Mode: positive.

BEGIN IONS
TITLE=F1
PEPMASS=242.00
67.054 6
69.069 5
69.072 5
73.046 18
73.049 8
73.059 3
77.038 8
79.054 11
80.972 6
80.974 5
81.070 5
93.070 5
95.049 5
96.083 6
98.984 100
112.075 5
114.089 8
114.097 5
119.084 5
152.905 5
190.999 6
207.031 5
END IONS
Unassigned. Eluted at 4.1 min.

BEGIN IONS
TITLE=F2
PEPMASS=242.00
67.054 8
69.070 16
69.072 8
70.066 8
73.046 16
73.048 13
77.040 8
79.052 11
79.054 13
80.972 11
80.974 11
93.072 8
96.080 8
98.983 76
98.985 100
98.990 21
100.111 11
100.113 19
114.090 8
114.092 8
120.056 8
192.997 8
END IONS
Not annotated. Eluted at 5.1 min.

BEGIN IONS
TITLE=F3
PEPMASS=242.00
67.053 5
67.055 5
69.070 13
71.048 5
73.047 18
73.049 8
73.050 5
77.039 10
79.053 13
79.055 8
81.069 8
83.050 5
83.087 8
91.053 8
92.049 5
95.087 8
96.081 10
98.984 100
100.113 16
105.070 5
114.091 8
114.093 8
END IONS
No annotation. Eluted at 5.6 min.

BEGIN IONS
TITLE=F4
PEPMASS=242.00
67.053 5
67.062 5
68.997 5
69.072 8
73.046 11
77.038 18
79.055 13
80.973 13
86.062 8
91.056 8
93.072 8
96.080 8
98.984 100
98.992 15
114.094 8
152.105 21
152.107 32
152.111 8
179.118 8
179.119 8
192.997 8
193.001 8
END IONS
Unassigned. Eluted at 6.1 min.

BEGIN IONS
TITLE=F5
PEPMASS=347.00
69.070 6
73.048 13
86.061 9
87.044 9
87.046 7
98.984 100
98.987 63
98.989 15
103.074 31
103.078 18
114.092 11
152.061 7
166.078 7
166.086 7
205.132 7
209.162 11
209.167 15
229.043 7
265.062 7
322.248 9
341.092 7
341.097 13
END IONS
By mass alone: 114.092 C6H12NO+, 69.070 C5H9+. Eluted at 6.4 min.

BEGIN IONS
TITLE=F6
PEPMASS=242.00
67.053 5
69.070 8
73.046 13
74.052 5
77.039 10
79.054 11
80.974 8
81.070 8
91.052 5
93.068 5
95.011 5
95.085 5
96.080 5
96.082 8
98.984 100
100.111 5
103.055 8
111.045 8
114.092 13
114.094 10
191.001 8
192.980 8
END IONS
No confident match or formula. Eluted at 6.8 min.

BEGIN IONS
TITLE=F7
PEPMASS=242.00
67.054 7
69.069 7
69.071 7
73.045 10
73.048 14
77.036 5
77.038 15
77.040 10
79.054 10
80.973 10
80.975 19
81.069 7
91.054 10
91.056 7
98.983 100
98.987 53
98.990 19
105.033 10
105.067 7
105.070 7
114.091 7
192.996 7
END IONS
Not annotated. Eluted at 7.5 min.

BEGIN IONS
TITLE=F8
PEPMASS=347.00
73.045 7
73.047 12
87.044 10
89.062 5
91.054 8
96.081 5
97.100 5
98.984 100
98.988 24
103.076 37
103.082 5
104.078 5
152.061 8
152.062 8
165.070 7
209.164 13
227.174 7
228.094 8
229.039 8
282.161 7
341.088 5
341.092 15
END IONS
By mass alone: 91.054 C7H7+, 87.044 C4H7O2+. Eluted at 7.6 min.

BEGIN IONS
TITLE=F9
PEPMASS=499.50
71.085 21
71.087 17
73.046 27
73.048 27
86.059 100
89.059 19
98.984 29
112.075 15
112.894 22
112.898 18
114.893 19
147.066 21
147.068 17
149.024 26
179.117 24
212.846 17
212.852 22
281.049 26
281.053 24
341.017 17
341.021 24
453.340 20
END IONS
By mass alone: 147.066 C6H11O4+, 89.059 C4H9O2+. Commonly read as 89.059 (polyethylene glycol unit), though other structures fit. Eluted at 8.1 min.

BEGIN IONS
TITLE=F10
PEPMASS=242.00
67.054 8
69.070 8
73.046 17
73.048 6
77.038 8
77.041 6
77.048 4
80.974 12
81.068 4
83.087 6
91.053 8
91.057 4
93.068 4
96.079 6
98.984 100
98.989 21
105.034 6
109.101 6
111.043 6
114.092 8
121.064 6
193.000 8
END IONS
Not annotated. Eluted at 8.2 min.

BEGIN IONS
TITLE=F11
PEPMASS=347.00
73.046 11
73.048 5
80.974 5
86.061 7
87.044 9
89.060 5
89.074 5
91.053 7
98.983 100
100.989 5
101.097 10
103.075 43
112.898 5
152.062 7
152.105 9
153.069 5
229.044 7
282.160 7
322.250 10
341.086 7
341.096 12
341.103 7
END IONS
By mass alone: 103.075 C5H11O2+, 101.097 C6H13O+, 89.060 C4H9O2+, 87.044 C4H7O2+. Eluted at 8.6 min.

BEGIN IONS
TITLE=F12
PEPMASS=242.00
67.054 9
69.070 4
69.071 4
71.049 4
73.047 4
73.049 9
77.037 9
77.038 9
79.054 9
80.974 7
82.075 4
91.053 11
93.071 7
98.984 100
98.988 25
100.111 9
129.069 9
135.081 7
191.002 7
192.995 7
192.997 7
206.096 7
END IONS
No annotation. Eluted at 8.6 min.

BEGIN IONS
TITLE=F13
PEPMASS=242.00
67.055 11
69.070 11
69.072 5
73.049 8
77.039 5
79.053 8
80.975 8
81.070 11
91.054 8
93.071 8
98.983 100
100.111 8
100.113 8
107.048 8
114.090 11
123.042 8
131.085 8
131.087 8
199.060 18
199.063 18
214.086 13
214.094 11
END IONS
Unknown. Eluted at 9.6 min.

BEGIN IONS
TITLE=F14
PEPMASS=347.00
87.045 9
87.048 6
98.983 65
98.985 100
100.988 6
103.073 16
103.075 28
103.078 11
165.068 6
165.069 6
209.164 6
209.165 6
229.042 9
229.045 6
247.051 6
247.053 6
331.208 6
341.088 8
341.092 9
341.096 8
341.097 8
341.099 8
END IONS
By mass alone: 103.075 C5H11O2+, 87.045 C4H7O2+. Eluted at 10.4 min.

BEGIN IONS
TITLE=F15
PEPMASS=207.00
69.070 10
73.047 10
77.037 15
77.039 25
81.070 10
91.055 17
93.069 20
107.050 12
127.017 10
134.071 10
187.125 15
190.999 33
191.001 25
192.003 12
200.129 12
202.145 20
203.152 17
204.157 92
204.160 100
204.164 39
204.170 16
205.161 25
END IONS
Unknown. Eluted at 10.5 min.

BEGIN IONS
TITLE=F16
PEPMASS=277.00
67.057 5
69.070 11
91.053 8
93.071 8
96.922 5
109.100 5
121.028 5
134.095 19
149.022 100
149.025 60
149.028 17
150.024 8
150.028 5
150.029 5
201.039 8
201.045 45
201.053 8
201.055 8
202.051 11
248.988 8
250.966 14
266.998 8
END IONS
By mass alone: 69.070 C5H9+. Eluted at 10.7 min.

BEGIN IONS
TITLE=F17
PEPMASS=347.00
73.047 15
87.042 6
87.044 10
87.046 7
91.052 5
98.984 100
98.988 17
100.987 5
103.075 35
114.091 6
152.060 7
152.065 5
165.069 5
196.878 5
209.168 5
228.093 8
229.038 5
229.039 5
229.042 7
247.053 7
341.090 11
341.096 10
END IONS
By mass alone: 103.075 C5H11O2+, 87.044 C4H7O2+. Eluted at 11.6 min.

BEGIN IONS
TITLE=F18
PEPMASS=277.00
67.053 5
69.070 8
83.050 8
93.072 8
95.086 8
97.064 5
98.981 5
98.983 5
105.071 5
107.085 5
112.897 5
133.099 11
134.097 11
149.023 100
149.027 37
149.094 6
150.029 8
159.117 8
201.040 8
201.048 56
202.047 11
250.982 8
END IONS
By mass alone: 69.070 C5H9+. Eluted at 11.7 min.

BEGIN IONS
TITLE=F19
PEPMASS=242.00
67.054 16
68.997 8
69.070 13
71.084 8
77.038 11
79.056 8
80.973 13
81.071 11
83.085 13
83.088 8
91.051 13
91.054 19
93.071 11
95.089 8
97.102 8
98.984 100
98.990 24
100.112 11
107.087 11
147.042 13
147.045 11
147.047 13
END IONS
No confident match or formula. Eluted at 11.8 min.

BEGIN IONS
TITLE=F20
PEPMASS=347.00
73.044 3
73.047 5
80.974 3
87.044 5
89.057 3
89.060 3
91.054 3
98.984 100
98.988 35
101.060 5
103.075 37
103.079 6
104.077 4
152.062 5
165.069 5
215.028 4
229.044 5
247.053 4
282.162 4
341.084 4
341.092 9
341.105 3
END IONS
By mass alone: 103.075 C5H11O2+, 101.060 C5H9O2+. Eluted at 12.4 min.

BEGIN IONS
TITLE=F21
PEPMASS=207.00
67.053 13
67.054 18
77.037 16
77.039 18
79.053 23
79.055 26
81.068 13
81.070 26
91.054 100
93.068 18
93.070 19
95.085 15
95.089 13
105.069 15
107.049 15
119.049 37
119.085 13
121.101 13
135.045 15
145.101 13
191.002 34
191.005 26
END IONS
Unassigned. Eluted at 12.4 min.

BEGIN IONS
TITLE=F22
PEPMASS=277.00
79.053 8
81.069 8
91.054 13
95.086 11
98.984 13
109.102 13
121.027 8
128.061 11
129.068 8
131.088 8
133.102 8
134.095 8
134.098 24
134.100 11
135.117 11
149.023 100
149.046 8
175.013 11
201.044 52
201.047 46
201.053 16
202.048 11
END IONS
By mass alone: 91.054 C7H7+. Eluted at 12.8 min.

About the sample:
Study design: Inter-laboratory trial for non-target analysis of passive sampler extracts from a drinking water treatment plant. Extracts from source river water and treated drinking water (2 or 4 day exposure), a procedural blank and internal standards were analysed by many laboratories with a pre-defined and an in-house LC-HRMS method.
Run type: blank
Method: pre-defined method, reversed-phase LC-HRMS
Tags: Network
Repository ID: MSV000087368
